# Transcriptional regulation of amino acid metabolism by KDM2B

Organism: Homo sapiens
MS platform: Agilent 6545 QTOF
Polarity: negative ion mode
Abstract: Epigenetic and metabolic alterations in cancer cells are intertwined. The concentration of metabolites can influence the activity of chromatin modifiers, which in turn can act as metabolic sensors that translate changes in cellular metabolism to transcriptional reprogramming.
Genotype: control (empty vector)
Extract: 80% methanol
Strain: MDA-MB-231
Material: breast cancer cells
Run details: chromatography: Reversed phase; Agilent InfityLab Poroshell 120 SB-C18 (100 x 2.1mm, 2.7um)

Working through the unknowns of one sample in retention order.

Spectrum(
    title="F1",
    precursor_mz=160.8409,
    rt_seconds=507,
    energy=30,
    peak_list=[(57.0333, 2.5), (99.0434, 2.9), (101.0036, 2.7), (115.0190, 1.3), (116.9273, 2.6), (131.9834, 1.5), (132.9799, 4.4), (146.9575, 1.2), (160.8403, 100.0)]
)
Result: Reads as inorganic or metal-containing ion. A better scan would help confirm this. Estimated probability 0.78.

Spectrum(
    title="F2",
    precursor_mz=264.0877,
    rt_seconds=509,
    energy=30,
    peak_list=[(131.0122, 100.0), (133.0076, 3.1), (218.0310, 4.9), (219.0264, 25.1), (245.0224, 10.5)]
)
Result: Tentative formulas, best first: C13H14NO5- 0.83. If right, neutral C13H15NO5, [M-H]-.

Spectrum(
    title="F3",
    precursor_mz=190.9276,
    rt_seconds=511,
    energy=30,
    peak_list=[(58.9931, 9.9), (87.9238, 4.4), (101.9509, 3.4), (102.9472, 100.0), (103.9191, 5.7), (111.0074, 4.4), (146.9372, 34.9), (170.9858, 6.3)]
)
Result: Reads as inorganic or metal-containing ion. Estimated probability 0.80.

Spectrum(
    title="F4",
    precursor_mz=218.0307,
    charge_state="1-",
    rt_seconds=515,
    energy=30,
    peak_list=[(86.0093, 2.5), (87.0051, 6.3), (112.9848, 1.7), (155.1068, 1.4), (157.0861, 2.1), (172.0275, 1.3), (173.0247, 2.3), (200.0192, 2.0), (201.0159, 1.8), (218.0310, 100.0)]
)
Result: Precursor loses H2O to 200.0192.

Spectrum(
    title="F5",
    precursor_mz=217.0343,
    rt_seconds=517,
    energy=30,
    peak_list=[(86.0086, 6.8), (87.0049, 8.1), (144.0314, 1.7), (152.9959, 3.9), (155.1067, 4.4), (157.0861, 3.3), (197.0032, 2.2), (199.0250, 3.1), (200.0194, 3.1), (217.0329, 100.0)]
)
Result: Unassigned.

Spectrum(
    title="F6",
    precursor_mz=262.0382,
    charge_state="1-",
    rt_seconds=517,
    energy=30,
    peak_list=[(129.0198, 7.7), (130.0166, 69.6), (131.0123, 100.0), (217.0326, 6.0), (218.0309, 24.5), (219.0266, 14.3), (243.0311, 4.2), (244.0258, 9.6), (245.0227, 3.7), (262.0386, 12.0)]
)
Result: Reads as metal adduct ion. Estimated probability 0.60.

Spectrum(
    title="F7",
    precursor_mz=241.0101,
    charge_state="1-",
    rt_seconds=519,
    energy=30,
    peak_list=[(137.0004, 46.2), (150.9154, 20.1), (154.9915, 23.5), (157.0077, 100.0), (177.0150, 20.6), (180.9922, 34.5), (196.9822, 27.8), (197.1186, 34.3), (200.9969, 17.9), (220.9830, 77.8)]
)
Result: Ion formula C6H4F7O2-; adduct and structure open. A better scan would help confirm this.

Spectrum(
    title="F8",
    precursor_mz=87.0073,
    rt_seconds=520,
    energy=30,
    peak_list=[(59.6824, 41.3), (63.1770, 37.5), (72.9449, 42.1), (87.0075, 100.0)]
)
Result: Reads as inorganic or metal-containing ion. A better scan would help confirm this. Estimated probability 0.78.

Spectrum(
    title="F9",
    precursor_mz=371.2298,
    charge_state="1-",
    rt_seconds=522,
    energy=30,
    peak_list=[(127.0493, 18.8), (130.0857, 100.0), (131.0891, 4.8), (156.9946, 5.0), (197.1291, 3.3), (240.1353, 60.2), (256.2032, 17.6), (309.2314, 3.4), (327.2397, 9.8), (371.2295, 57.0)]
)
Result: Tentative formulas, best first: C17H31N4O5- 0.10.

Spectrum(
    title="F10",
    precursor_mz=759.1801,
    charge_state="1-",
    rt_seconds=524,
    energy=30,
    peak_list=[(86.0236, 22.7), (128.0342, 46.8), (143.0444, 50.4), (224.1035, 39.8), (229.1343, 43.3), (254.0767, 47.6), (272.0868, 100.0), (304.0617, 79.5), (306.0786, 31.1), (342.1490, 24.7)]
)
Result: Not annotated.

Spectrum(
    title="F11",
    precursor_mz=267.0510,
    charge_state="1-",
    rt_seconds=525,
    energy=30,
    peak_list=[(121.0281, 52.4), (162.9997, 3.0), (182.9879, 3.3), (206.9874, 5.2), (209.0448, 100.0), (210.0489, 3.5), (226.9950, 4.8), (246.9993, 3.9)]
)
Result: Ion C12H11O7-, likely [M-H]- of C12H12O7; structure open.

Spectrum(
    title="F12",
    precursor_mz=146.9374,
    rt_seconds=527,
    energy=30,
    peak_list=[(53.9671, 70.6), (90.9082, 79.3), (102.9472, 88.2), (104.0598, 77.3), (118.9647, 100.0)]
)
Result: Reads as inorganic or metal-containing ion. Estimated probability 0.65.

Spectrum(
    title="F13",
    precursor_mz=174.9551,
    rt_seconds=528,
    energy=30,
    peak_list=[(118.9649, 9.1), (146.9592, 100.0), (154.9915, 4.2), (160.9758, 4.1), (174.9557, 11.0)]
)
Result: Reads as calcium adduct ion (CaC3H3O6-). A better scan would help confirm this. Estimated probability 0.81.

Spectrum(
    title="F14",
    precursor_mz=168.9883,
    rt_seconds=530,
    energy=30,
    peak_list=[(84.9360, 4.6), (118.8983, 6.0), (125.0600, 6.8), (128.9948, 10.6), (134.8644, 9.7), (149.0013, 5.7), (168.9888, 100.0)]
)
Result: Reads as inorganic or metal-containing ion. A better scan would help confirm this. Estimated probability 0.78.

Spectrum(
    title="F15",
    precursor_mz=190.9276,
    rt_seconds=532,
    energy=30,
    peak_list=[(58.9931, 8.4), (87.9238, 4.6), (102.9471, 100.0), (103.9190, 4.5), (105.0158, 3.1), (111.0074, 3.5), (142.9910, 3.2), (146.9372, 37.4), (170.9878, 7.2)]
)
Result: Reads as inorganic or metal-containing ion. Estimated probability 0.80.

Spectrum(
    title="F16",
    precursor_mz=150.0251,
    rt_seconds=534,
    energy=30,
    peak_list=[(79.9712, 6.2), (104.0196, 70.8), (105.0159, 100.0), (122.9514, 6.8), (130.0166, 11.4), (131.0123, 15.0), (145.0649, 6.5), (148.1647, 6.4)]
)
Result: Precursor loses HF to 130.0166, CH2O2 to 104.0196.

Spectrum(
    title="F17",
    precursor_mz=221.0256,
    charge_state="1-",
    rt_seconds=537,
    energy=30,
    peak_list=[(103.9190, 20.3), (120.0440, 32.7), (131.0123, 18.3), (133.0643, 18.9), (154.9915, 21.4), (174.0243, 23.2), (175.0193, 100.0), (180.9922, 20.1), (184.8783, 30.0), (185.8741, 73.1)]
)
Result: Precursor loses CH2O2 to 175.0193.

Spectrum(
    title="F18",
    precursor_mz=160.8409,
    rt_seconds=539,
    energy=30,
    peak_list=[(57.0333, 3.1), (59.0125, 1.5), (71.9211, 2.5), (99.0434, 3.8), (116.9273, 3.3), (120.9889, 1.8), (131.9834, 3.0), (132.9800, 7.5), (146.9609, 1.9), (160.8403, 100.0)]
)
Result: Reads as inorganic or metal-containing ion. Estimated probability 0.80.

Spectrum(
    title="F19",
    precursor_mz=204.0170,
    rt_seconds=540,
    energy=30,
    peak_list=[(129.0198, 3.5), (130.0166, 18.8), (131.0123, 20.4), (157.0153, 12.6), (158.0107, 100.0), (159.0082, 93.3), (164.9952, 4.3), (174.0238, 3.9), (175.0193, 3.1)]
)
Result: Precursor loses CH2O2 to 158.0107, C2H2O3 to 130.0166.

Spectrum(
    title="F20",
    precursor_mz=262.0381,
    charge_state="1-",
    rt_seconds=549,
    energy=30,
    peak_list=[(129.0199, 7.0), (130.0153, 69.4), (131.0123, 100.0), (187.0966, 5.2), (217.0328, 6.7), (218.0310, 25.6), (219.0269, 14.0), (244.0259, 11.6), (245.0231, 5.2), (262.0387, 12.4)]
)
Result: Reads as metal adduct ion. Estimated probability 0.60.

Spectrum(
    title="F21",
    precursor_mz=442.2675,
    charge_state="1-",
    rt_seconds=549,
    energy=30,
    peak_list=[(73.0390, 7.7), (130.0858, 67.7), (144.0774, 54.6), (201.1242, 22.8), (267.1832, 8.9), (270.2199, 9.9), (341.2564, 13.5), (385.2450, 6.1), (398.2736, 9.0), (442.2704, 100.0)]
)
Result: Precursor loses CO2 to 398.2736.

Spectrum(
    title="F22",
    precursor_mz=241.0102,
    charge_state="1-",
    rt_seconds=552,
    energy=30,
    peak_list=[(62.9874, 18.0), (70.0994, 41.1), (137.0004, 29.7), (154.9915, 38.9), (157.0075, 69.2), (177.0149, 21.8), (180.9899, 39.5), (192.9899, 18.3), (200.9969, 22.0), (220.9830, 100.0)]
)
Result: Best ion formula, uncertain: C6H4F7O2-.

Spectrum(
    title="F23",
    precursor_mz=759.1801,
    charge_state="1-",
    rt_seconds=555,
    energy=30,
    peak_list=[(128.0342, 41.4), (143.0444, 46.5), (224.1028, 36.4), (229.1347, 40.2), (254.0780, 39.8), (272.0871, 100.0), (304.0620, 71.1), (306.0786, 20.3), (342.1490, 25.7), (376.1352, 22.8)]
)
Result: Unassigned.

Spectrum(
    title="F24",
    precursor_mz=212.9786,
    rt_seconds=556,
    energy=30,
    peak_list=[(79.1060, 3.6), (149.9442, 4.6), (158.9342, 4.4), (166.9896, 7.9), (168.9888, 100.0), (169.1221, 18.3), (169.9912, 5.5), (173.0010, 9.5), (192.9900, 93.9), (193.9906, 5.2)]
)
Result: Ion formula C4F7O2-; adduct and structure open. A better scan would help confirm this.

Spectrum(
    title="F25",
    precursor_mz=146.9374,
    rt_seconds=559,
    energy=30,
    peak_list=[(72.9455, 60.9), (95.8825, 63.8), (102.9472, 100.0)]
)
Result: Reads as inorganic or metal-containing ion. A better scan would help confirm this. Estimated probability 0.78.

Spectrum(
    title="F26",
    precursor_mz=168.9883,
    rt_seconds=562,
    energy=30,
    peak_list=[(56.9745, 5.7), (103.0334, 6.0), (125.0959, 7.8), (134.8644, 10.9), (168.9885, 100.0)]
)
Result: Reads as inorganic or metal-containing ion. A better scan would help confirm this. Estimated probability 0.78.

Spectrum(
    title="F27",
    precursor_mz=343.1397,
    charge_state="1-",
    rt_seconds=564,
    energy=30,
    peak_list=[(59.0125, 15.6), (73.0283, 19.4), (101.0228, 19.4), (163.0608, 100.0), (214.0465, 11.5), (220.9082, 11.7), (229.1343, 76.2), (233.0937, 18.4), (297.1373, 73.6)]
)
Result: Tentatively 2-[2-(4-methoxyphenyl)ethoxy]-6-methyloxane-3,4,5-triol, COc1ccc(CCOC2OC(C)C(O)C(O)C2O)cc1 or a related isomer (C15H22O6, [M+HCOO]-).

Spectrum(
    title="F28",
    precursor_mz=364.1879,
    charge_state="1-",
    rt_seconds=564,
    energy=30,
    peak_list=[(111.0185, 6.3, "C4H3N2O2-"), (130.0854, 66.8, "C6H12NO2-"), (143.1176, 4.4, "C7H15N2O-"), (198.1251, 22.4), (203.0835, 21.2), (273.1623, 10.0), (290.1877, 16.7), (334.1750, 100.0, "C17H24N3O4- loss of CH2O"), (335.1814, 9.3)]
)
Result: Tentatively Phe-Ser-Leu, CC(C)CC(NC(=O)C(CO)NC(=O)C(N)Cc1ccccc1)C(=O)O or a related isomer (C18H27N3O5, [M-H]-). Estimated probability 0.52.
Possible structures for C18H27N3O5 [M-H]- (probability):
- Phe-Ser-Leu, CC(C)CC(NC(=O)C(CO)NC(=O)C(N)Cc1ccccc1)C(=O)O (0.13)
- Phe-Ser-Ile, CCC(C)C(NC(=O)C(CO)NC(=O)C(N)Cc1ccccc1)C(=O)O (0.11)
- not listed (0.76)

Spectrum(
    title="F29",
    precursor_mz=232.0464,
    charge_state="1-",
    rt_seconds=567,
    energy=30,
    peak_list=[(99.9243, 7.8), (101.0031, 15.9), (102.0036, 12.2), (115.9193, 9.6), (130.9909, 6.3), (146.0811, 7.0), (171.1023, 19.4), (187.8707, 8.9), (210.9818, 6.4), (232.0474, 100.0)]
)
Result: Not annotated.

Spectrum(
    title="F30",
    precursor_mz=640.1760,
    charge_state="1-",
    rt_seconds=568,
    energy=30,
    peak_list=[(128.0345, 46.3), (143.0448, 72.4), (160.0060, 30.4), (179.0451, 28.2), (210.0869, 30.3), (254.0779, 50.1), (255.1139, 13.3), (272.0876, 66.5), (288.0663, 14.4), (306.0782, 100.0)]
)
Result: Tentative formulas, best first: C23H35N3O16P- 0.14.

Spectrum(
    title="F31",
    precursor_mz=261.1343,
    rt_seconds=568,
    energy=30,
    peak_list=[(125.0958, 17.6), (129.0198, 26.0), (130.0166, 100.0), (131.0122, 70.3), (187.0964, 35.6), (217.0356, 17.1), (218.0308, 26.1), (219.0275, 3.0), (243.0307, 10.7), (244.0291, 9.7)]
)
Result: Best ion formula, uncertain: C12H21O6-.

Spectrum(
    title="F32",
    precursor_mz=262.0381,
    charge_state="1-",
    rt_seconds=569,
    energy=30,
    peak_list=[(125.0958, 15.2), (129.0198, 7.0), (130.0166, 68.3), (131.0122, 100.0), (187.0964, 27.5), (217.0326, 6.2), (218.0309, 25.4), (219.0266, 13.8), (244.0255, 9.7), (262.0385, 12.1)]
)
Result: Reads as metal adduct ion. Estimated probability 0.60.

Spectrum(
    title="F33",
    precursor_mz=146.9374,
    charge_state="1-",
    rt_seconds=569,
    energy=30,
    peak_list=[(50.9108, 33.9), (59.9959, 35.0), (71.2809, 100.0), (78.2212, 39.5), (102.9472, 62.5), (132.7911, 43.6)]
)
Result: Reads as inorganic or metal-containing ion. A better scan would help confirm this. Estimated probability 0.78.

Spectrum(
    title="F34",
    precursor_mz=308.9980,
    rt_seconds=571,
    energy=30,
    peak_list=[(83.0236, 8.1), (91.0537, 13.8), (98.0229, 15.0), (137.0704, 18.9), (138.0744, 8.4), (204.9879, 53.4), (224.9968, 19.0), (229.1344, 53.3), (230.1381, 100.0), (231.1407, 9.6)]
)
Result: Best ion formula, uncertain: C7H5F7NaO4-. Another ion of the same compound would help confirm this. Some main peaks are unassigned, so the spectrum may be mixed.
